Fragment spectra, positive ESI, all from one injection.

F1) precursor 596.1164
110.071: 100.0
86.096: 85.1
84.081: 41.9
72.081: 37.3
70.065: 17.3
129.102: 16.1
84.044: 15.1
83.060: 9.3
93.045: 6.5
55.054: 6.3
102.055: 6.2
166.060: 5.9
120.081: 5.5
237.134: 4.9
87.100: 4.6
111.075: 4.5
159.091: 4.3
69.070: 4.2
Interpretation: Fragments with one fitting formula: 129.102 C6H13N2O+, 110.071 C5H8N3+, 86.096 C5H12N+, 84.081 C5H10N+, 84.044 C4H6NO+, 83.060 C4H7N2+, 72.081 C4H10N+, 70.065 C4H8N+. Often a marker: 110.071 (histidine immonium), 86.096 (leucine or isoleucine immonium), 84.081 (lysine or pipecolate immonium); isomers are possible. Observed at 244 s.

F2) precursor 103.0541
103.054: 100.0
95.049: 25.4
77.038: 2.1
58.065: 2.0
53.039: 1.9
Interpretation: The ion is C8H7+. This scan alone may not settle the call. Observed at 104 s.

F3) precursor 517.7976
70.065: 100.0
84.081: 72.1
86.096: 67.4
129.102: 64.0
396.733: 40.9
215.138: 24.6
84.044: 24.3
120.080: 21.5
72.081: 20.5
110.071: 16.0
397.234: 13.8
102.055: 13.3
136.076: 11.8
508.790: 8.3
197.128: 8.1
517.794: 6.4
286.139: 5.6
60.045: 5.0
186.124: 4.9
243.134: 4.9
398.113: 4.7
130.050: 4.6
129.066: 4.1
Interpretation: Fragments with one fitting formula: 129.102 C6H13N2O+, 120.080 C8H10N+, 110.071 C5H8N3+, 86.096 C5H12N+, 84.081 C5H10N+, 84.044 C4H6NO+, 72.081 C4H10N+, 70.065 C4H8N+. Often a marker: 120.080 (phenylalanine immonium), 110.071 (histidine immonium), 86.096 (leucine or isoleucine immonium); isomers are possible. Observed at 213 s.

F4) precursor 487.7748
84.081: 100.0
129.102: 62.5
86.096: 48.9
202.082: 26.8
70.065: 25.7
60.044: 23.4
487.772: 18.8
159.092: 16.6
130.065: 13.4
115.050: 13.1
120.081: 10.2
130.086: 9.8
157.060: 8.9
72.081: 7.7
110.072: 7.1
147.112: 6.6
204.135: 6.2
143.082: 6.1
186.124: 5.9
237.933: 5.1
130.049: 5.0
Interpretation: Fragments with one fitting formula: 159.092 C10H11N2+, 130.065 C9H8N+, 129.102 C6H13N2O+, 115.050 C4H7N2O2+, 86.096 C5H12N+, 84.081 C5H10N+, 70.065 C4H8N+, 60.044 C2H6NO+. Often a marker: 159.092 (tryptophan immonium), 86.096 (leucine or isoleucine immonium), 84.081 (lysine or pipecolate immonium); isomers are possible. Observed at 202 s.

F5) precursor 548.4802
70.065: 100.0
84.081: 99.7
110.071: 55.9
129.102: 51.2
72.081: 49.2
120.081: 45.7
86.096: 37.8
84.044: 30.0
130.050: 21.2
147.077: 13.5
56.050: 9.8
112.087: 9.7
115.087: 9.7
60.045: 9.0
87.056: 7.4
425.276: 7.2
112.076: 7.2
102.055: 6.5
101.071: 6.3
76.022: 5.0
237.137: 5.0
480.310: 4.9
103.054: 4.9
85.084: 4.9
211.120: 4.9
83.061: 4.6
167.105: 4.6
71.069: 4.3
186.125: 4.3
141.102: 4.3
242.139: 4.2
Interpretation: Fragments with one fitting formula: 129.102 C6H13N2O+, 120.081 C8H10N+, 110.071 C5H8N3+, 86.096 C5H12N+, 84.081 C5H10N+, 84.044 C4H6NO+, 72.081 C4H10N+, 70.065 C4H8N+. Often a marker: 120.081 (phenylalanine immonium), 110.071 (histidine immonium), 86.096 (leucine or isoleucine immonium); isomers are possible. Observed at 217 s.

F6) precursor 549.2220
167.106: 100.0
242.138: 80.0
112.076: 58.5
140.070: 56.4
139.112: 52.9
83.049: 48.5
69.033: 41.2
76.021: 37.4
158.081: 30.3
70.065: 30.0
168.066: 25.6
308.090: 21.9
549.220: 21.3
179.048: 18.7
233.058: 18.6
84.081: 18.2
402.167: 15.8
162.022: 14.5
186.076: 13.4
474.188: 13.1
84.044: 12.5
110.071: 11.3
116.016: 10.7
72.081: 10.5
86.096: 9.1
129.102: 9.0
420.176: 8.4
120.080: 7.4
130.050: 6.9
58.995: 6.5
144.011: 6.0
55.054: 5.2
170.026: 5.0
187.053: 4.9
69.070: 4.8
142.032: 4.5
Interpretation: Ranked ion formulas (unconfirmed): C30H33N2O8+ (score 0.29, explains 91%). Fragments with one fitting formula: 168.066 C8H10NO3+, 158.081 C7H12NO3+, 140.070 C7H10NO2+, 139.112 C9H15O+, 112.076 C6H10NO+, 83.049 C5H7O+, 70.065 C4H8N+, 69.033 C4H5O+. Often a marker: 70.065 (proline immonium); isomers are possible. Observed at 214 s.

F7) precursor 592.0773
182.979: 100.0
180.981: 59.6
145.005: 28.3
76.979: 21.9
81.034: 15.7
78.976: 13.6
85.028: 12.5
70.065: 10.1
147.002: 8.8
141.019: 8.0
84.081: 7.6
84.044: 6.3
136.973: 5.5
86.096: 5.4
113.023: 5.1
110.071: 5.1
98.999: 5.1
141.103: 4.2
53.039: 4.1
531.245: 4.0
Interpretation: Tentative composition C18H31Cl3NO14+. The selected precursor is its M+2 isotope peak. Observed at 216 s.

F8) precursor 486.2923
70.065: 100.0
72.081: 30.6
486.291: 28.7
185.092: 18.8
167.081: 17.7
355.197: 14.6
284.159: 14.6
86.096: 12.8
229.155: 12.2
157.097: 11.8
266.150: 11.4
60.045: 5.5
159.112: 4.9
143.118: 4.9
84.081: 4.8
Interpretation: Fragments: 185.092 C8H13N2O3+, 167.081 C8H11N2O2+, 72.081 C4H10N+, 70.065 C4H8N+. Tentative composition C22H40N5O7+. Observed at 241 s.

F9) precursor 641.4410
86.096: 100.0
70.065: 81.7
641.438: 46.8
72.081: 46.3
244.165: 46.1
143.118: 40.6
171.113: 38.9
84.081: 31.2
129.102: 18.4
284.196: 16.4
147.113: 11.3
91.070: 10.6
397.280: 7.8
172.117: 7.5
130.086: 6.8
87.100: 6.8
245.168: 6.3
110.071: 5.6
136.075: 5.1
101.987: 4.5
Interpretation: C31H58N7O7+; most likely C31H57N7O7 as [M+H]+. No structure assigned. The selected precursor is its M+1 isotope peak. Observed at 231 s.

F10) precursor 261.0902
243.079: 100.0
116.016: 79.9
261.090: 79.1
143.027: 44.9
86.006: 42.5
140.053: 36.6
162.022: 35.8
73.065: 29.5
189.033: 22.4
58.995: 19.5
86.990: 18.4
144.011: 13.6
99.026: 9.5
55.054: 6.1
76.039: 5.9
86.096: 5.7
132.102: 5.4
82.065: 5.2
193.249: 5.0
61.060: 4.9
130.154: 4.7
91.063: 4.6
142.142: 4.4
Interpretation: C10H17N2O4S+; most likely C10H16N2O4S as [M+H]+. No structure assigned. Class: Carboxylic acids and derivatives. Observed at 228 s.

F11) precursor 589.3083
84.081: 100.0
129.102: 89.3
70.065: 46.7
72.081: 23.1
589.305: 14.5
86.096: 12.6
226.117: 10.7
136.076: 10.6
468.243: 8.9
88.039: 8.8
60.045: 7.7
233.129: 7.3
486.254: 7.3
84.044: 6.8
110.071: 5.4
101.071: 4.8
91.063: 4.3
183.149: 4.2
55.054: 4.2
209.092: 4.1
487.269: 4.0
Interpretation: Fragments with one fitting formula: 136.076 C8H10NO+, 129.102 C6H13N2O+, 88.039 C3H6NO2+, 86.096 C5H12N+, 84.081 C5H10N+, 72.081 C4H10N+, 70.065 C4H8N+, 60.045 C2H6NO+. Often a marker: 84.081 (lysine or pipecolate immonium), 70.065 (proline immonium); isomers are possible. Observed at 227 s.

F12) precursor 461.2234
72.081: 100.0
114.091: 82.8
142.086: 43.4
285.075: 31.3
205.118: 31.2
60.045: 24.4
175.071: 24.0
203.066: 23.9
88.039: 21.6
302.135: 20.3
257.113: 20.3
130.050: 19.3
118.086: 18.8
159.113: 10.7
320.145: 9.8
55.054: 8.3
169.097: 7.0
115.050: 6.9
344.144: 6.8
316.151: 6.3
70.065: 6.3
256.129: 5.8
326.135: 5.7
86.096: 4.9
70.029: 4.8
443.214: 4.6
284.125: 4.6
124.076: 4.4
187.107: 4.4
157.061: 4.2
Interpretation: Ranked ion formulas (unconfirmed): C19H33N4O9+ (score 0.57, explains 100%). Top candidate: [M+H]+ of C19H32N4O9. Assuming C19H33N4O9+: main product ions: 142.086 C7H12NO2+, 114.091 C6H12NO+, 72.081 C4H10N+. Observed at 236 s.

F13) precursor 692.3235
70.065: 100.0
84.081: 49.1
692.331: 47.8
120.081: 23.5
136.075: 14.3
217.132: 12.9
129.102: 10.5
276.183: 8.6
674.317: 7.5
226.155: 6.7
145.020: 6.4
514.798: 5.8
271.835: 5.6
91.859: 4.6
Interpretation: Fragments with one fitting formula: 136.075 C8H10NO+, 129.102 C6H13N2O+, 120.081 C8H10N+, 84.081 C5H10N+, 70.065 C4H8N+. Often a marker: 120.081 (phenylalanine immonium), 84.081 (lysine or pipecolate immonium), 70.065 (proline immonium); isomers are possible. Observed at 194 s.

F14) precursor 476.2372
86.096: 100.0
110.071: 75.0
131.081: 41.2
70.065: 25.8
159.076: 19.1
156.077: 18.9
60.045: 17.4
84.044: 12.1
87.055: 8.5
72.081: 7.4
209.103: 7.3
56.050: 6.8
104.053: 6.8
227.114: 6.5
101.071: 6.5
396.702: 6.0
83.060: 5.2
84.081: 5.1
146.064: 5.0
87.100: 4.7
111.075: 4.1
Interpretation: Fragments with one fitting formula: 159.076 C6H11N2O3+, 156.077 C6H10N3O2+, 131.081 C5H11N2O2+, 110.071 C5H8N3+, 86.096 C5H12N+, 84.044 C4H6NO+, 70.065 C4H8N+, 60.045 C2H6NO+. Often a marker: 110.071 (histidine immonium), 86.096 (leucine or isoleucine immonium), 70.065 (proline immonium); isomers are possible. Observed at 204 s.

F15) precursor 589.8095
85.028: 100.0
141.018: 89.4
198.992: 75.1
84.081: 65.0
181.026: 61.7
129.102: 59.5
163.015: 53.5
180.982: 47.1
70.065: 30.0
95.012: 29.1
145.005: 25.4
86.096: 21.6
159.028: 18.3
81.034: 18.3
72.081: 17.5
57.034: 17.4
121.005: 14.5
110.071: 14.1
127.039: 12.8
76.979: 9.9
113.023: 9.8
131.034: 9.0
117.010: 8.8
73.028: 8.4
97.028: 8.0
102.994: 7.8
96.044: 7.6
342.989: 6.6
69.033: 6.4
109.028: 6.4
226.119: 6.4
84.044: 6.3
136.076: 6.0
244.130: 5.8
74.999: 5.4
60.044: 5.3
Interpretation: Fragments with one fitting formula: 129.102 C6H13N2O+, 95.012 C5H3O2+, 86.096 C5H12N+, 85.028 C4H5O2+, 84.081 C5H10N+, 81.034 C5H5O+, 72.081 C4H10N+, 70.065 C4H8N+. Often a marker: 86.096 (leucine or isoleucine immonium), 84.081 (lysine or pipecolate immonium), 70.065 (proline immonium); isomers are possible. Observed at 229 s.

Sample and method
Sample origin: Mus musculus
MS platform: Q Exactive
Material: gallbladder
Extract: 70% methanol
Data set: BAAT knockout mouse metabolome
Keywords: Mouse, bile acid, BAAT
Accession: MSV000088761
